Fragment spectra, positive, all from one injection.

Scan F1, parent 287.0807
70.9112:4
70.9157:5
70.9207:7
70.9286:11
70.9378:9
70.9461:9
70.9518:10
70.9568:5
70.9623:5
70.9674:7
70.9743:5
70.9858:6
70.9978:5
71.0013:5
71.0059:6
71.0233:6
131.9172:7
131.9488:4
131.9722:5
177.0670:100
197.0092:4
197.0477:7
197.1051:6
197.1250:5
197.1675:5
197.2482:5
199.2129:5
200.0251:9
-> Ion formula probably C9H21O6P2+. A better scan would help confirm this. Estimated probability 0.72. Retention time: 0.1 min.
Peaks:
177.0670 = C7H14O3P+ (C2H7O3P lost)
197.0477 = C6H15O3P2+ (C3H6O3 lost)
Structure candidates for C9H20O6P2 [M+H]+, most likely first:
0.24 CCC1(COP(C)(=O)OC)COP(C)(=O)OC1
0.76 none of these

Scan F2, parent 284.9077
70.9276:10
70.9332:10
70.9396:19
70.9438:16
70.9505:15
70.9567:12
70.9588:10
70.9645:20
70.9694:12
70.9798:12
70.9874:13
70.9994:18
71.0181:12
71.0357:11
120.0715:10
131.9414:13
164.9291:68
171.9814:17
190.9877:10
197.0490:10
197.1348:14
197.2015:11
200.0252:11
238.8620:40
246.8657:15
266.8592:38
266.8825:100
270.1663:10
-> Reads as inorganic or metal-containing ion. Estimated probability 0.65. Retention time: 0.9 min.

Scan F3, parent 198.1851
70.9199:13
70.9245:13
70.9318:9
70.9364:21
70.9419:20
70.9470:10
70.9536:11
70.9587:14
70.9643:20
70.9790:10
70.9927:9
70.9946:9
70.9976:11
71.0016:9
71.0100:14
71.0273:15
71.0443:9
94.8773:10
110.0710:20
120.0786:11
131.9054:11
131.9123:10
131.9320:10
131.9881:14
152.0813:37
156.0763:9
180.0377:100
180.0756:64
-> Ion formula probably C12H24NO+. Much of the strong signal is not assigned to this ion. Retention time: 1.0 min.

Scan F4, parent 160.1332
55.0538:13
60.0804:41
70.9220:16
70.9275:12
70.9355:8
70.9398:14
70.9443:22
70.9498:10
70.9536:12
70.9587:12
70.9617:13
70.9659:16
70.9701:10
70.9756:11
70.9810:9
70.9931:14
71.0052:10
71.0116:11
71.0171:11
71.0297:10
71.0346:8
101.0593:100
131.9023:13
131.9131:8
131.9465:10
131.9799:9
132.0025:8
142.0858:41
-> Ion formula C8H18NO2+; adduct and structure open. Much of the strong signal is not assigned to this ion. Retention time: 1.0 min.

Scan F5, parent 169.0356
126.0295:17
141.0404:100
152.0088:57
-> Likely Uric acid, O=c1[nH]c(=O)c2[nH]c(O)nc2[nH]1 (C5H4N4O3, [M+H]+). Class: Imidazopyrimidines. Estimated probability 0.87. Retention time: 1.0 min.
Peaks:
126.0295 = C4H4N3O2+ (HNCO lost)
141.0404 = C4H5N4O2+ (CO lost)
Structure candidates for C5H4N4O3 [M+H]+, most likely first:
0.87 Uric acid, O=c1[nH]c(=O)c2[nH]c(O)nc2[nH]1
0.04 2,4-dihydro-1H-pyrazolo[4,3-d]pyrimidine-3,5,7-trione, O=c1[nH]c(=O)c2[nH][nH]c(=O)c2[nH]1
0.09 none of these

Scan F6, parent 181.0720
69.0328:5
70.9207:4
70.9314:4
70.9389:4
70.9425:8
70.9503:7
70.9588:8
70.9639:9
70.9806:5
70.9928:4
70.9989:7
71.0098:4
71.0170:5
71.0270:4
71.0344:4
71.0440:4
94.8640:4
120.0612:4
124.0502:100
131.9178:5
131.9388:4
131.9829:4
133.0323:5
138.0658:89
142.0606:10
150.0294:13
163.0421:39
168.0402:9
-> Ion C7H9N4O2+, likely [M+H]+ of C7H8N4O2; structure open. A better scan would help confirm this. Estimated probability 0.93. Retention time: 1.0 min.
Peaks:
69.0328 = C4H5O+ (C3H4N4O lost)
124.0502 = C5H6N3O+ (C2H3NO lost)
138.0658 = C6H8N3O+ (HNCO lost)
142.0606 = C5H8N3O2+ (C2HN lost)
150.0294 = C6H4N3O2+ (CH5N lost)

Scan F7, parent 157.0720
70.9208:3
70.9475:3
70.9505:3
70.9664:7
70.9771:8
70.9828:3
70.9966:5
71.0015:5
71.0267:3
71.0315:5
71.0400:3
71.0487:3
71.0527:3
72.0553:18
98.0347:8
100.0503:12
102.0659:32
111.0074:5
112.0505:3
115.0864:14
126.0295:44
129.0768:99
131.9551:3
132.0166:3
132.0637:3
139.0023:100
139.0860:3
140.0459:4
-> Ion C5H9N4O2+, likely [M+H]+ of C5H8N4O2; structure open. Estimated probability 0.95. Retention time: 1.3 min.
Peaks:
98.0347 = C3H4N3O+ (C2H5NO lost)
100.0503 = C3H6N3O+ (C2H3NO lost)
102.0659 = C3H8N3O+ (C2HNO lost)
126.0295 = C4H4N3O2+ (CH5N lost)
129.0768 = C4H9N4O+ (CO lost)
140.0459 = C5H6N3O2+ (NH3 lost)

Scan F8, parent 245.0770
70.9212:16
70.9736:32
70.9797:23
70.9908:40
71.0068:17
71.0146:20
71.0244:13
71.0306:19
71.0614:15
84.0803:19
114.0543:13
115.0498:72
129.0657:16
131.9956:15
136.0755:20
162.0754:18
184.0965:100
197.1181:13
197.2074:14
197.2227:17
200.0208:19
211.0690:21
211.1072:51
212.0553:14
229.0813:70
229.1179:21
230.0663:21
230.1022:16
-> Ion formula probably C9H13N2O6+. A better scan would help confirm this. Much of the strong signal is not assigned to this ion. Retention time: 1.3 min.

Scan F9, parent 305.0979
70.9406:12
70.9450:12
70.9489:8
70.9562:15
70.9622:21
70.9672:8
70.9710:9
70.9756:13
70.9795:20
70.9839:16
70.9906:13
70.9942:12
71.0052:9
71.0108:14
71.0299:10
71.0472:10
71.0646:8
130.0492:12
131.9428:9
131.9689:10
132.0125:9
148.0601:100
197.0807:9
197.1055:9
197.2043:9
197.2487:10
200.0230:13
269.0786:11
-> Ion formula probably C11H17N2O8+. Much of the strong signal is not assigned to this ion. Retention time: 1.3 min.

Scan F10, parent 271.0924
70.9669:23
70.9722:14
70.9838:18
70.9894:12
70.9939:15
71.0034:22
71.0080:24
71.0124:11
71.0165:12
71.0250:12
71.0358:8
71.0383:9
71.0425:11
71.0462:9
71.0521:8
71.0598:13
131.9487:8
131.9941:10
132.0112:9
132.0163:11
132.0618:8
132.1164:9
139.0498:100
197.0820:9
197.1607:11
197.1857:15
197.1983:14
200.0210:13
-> Ion formula probably C11H15N2O6+. Much of the strong signal is not assigned to this ion. Retention time: 1.5 min.

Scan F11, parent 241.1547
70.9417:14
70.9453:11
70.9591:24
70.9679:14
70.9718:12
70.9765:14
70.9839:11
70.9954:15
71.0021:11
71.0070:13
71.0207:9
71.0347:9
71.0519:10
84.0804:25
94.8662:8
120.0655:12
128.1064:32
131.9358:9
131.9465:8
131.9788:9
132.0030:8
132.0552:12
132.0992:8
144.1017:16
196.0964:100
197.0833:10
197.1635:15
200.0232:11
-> Ion formula probably C12H21N2O3+. Estimated probability 0.84. Retention time: 1.6 min.
Peaks:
84.0804 = C5H10N+ (C7H11NO3 lost)
120.0655 = C4H10NO3+ (C8H11N lost)
128.1064 = C7H14NO+ (C5H7NO2 lost)
144.1017 = C7H14NO2+ (C5H7NO lost)
196.0964 = C10H14NO3+ (C2H7N lost)
197.1635 = C11H21N2O+ (CO2 lost)

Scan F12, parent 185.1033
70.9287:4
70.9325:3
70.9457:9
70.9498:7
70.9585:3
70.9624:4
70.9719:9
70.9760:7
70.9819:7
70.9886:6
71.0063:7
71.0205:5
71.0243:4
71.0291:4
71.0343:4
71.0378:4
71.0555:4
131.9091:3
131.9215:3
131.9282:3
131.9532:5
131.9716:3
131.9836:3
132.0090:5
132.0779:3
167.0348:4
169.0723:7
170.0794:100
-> Ion formula C7H13N4O2+; adduct and structure open. A better scan would help confirm this. Estimated probability 0.94. Retention time: 2.0 min.
Peaks:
169.0723 = C6H9N4O2+ (CH4 lost)
170.0794 = C6H10N4O2+•

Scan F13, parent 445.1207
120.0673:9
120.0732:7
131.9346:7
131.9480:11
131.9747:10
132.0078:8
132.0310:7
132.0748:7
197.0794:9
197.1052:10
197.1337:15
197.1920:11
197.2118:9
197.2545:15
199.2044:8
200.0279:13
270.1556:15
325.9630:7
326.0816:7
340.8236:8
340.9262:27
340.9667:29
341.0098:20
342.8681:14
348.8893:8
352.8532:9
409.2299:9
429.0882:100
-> Reads as siloxane background ion. A better scan would help confirm this. Estimated probability 0.93. Retention time: 2.0 min.

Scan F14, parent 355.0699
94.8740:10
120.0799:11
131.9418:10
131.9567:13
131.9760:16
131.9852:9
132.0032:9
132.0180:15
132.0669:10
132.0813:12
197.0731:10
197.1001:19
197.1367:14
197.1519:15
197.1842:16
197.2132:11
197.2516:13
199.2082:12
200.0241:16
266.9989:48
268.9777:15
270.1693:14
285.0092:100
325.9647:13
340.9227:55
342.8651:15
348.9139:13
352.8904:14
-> Reads as siloxane background ion. A better scan would help confirm this. Estimated probability 0.93. Retention time: 2.1 min.

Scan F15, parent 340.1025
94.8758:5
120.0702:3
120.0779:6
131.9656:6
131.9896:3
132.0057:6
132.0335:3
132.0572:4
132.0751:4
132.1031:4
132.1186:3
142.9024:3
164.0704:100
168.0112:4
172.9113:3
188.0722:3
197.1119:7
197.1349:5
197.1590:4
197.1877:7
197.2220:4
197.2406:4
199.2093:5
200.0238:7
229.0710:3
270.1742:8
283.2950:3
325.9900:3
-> Ion formula probably C15H18NO8+. Estimated probability 0.60. Retention time: 2.2 min.
Peaks:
164.0704 = C9H10NO2+ (C6H8O6 lost)

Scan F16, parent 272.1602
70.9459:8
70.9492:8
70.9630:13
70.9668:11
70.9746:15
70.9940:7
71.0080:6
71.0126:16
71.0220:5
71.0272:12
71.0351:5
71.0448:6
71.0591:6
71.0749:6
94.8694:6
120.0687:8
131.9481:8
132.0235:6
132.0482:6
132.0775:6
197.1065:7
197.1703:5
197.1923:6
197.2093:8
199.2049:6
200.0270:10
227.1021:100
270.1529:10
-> Mass differences fit C2H7N to 227.1021. Retention time: 2.4 min.

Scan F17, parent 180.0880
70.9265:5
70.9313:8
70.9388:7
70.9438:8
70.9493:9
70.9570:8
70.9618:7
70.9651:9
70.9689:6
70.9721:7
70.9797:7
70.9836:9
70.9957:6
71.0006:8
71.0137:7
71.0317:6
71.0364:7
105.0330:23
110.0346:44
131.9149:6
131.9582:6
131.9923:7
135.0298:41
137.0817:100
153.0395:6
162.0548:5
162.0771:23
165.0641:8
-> Tentatively CN(C)c1nc2nc[nH]c2c(=O)[nH]1 (C7H9N5O, [M+H]+). Estimated probability 0.56. Retention time: 2.8 min.
Peaks:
110.0346 = C4H4N3O+ (C3H6N2 lost)
135.0298 = C5H3N4O+ (C2H7N lost)
137.0817 = C6H9N4+ (HNCO lost)
162.0771 = C7H8N5+ (H2O lost)
Structure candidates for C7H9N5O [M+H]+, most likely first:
0.56 CN(C)c1nc2nc[nH]c2c(=O)[nH]1
0.04 6-(dimethylamino)-3,7-dihydropurin-2-one, CN(C)c1nc(=O)[nH]c2nc[nH]c12
0.40 none of these

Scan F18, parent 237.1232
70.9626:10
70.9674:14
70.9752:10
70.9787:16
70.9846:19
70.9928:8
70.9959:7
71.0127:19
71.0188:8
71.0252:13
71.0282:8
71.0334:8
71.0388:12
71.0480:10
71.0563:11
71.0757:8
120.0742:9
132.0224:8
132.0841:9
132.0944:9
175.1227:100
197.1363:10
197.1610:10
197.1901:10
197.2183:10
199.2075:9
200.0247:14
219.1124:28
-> Ion formula probably C12H17N2O3+. Estimated probability 0.85. Retention time: 3.2 min.
Peaks:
71.0127 = C3H3O2+ (C9H14N2O lost)
175.1227 = C11H15N2+ (CH2O3 lost)
219.1124 = C12H15N2O2+ (H2O lost)

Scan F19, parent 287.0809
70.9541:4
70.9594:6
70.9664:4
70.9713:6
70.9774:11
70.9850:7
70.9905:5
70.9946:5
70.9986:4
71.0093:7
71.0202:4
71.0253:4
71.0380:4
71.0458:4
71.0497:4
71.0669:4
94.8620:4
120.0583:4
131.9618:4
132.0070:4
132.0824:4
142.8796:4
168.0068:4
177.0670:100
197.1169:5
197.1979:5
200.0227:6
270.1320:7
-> Ion formula probably C9H21O6P2+. A better scan would help confirm this. Estimated probability 0.72. Retention time: 3.4 min.
Peaks:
177.0670 = C7H14O3P+ (C2H7O3P lost)
Structure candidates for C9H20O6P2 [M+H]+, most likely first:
0.24 CCC1(COP(C)(=O)OC)COP(C)(=O)OC1
0.76 none of these

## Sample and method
Organism or sample type: Homo sapiens
Mass spectrometer: LTQ Orbitrap
Sample metadata: method: positive ionization, DDA, LTQ Orbitrap; treatment: bilberry (Vaccinium myrtillus) supplement; time: 60 min; material: urine
Study: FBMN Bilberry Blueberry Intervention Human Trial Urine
